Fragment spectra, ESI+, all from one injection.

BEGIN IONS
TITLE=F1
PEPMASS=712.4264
55.055 13 C4H7+
57.034 14 C3H5O+
67.055 50 C5H7+
69.070 13 C5H9+
79.055 40 C6H7+
81.070 46 C6H9+
83.086 9 C6H11+
91.055 19 C7H7+
93.070 55 C7H9+
95.050 9 C6H7O+
95.086 47 C7H11+
105.071 13 C8H9+
107.049 5 C7H7O+
107.086 34 C8H11+
109.101 9 C8H13+
117.070 9 C9H9+
119.086 12 C9H11+
121.065 4 C8H9O+
121.101 26 C9H13+
131.086 6 C10H11+
133.101 6 C10H13+
135.117 44 C10H15+
145.101 30 C11H13+
163.112 45 C11H15O+
173.133 4 C13H17+
181.123 8 C11H17O2+
215.180 5 C16H23+
227.128 46 C12H19O4+
233.190 9 C16H25O+
283.154 45 C15H23O5+
307.226 100 C19H31O3+
515.336 59 C31H47O6+ (loss of C6H15NO6)
END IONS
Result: Likely formula C37H58O12 ([M+NH4]+, ion C37H62NO12+). (p = 0.85). Energy setting: 27.5.

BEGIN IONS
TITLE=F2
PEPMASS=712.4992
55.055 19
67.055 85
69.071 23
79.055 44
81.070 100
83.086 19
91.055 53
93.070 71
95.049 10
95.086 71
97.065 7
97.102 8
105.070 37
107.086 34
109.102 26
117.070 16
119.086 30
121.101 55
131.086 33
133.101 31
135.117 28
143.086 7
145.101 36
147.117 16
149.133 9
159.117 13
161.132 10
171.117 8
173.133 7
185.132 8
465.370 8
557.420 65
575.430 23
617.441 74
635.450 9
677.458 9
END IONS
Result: By mass alone: 173.133 C13H17+, 171.117 C13H15+, 161.132 C12H17+, 159.117 C12H15+, 149.133 C11H17+, 147.117 C11H15+, 145.101 C11H13+, 143.086 C11H11+, 135.117 C10H15+, 133.101 C10H13+, 131.086 C10H11+, 121.101 C9H13+, 119.086 C9H11+, 117.070 C9H9+, 109.102 C8H13+, 107.086 C8H11+, 105.070 C8H9+, 97.102 C7H13+, 97.065 C6H9O+, 95.086 C7H11+, 95.049 C6H7O+, 93.070 C7H9+, 91.055 C7H7+, 83.086 C6H11+, 81.070 C6H9+. Possible markers: 91.055 (benzyl or tropylium). No confident formula. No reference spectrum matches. Energy setting: 27.5.

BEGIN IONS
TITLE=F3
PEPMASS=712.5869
58.066 18 C3H8N+
59.074 11
132.102 100 C6H14NO2+
END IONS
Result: Tentative composition C45H78NO5+. (p = 0.61). Energy setting: 27.5.
Candidates for C45H77NO5 [M+H]+, with the chance of each: CC=CCOC(=O)CC(CCCCCOC1CCC2(C)C(=CCC3C2CCC2(C)C(C(C)CCCC(C)C)CCC32)C1)OC(=O)CCCN(C)C: 0.14 | none of these: 0.86

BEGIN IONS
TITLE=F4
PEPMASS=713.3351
82.881 4
116.003 4
216.271 4
288.146 4
389.230 5 C21H34NaO5+
551.284 26 C27H44NaO10+ (loss of C6H10O5)
563.042 5
686.507 5
713.334 100 C33H54NaO15+ (precursor)
END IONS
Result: Tentative composition C33H54NaO15+. (p = 0.74). Energy setting: 27.5.

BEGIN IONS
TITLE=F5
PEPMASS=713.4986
55.055 16 C4H7+
57.071 5 C4H9+
67.055 59 C5H7+
69.071 18 C5H9+
79.055 12 C6H7+
81.070 71 C6H9+
83.086 17 C6H11+
91.055 18 C7H7+
93.070 20 C7H9+
95.086 59 C7H11+
97.065 6 C6H9O+
97.102 11 C7H13+
105.070 5 C8H9+
107.086 11 C8H11+
109.101 30 C8H13+
119.049 20 C8H7O+
119.086 5 C9H11+
121.101 19 C9H13+
123.044 4 C7H7O2+
123.117 15 C9H15+
131.086 5 C10H11+
133.101 10 C10H13+
135.117 13 C10H15+
137.132 5 C10H17+
147.044 100 C9H7O2+
149.132 5 C11H17+
151.112 6 C10H15O+
165.055 5 C9H9O3+
215.179 9 C16H23+
233.190 4 C16H25O+
251.200 12 C16H27O2+
471.421 6 C32H55O2+
END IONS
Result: Tentative composition C43H69O8+. (p = 0.71). Energy setting: 27.5.

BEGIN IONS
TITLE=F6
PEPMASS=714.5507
55.055 11 C4H7+
56.050 8 C3H6N+
57.071 5 C4H9+
67.055 21 C5H7+
69.071 10 C5H9+
79.055 10 C6H7+
81.070 16 C6H9+
82.066 8 C5H8N+
83.086 7 C6H11+
91.055 13 C7H7+
93.070 14 C7H9+
94.066 34 C6H8N+
95.073 10
95.086 13 C7H11+
96.081 9 C6H10N+
105.071 7 C8H9+
107.086 8 C8H11+
108.082 5 C7H10N+
109.102 6 C8H13+
119.086 8 C9H11+
121.102 9 C9H13+
133.102 5 C10H13+
135.117 6 C10H15+
245.228 7
250.254 5 C17H32N+
262.224 5
262.253 100 C18H32N+
280.265 5
504.478 6 C33H62NO2+
516.478 27 C34H62NO2+ (loss of C6H14O7)
518.494 8 C34H64NO2+ (loss of C6H12O7)
534.489 13 C34H64NO3+ (loss of C6H12O6)
END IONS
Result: Tentatively the lipid HexCer 34:2;O3 (C40H75NO9, [M+H]+). (p = 0.60). Energy setting: 27.5.

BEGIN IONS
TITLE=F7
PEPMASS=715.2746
81.034 7 C5H5O+
122.037 6
129.070 5 C10H9+
137.060 100 C8H9O2+
157.065 6 C11H9O+
160.052 6
163.076 4 C10H11O2+
175.075 36 C11H11O2+
187.075 19 C12H11O2+
189.091 5 C12H13O2+
205.087 7 C12H13O3+
217.087 5 C13H13O3+
END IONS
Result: [M+H]+ of C40H42O12; a weak lead is COc1cc(C2OCC3C(c4cc(OC)c(O)c(-c5cc(C6OCC7C(c8ccc(O)c(OC)c8)OCC67)cc(OC)c5O)c4)OCC23)ccc1O or something close to it. (p = 0.50). Energy setting: 27.5.
Candidates for C40H42O12 [M+H]+, with the chance of each: COc1cc(C2OCC3C(c4cc(OC)c(O)c(-c5cc(C6OCC7C(c8ccc(O)c(OC)c8)OCC67)cc(OC)c5O)c4)OCC23)ccc1O: 0.43 | none of these: 0.57

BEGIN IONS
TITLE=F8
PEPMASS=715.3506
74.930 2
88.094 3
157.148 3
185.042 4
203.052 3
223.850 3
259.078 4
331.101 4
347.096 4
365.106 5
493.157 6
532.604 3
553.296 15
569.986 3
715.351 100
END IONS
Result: Tentative composition C33H56NaO15+. Energy setting: 27.5.

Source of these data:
Source given for the study: Ginkgo biloba
Instrument: Q Exactive
Data set: Reference metabolome of Ginkgo biloba, several tissues, redundant spectra removed
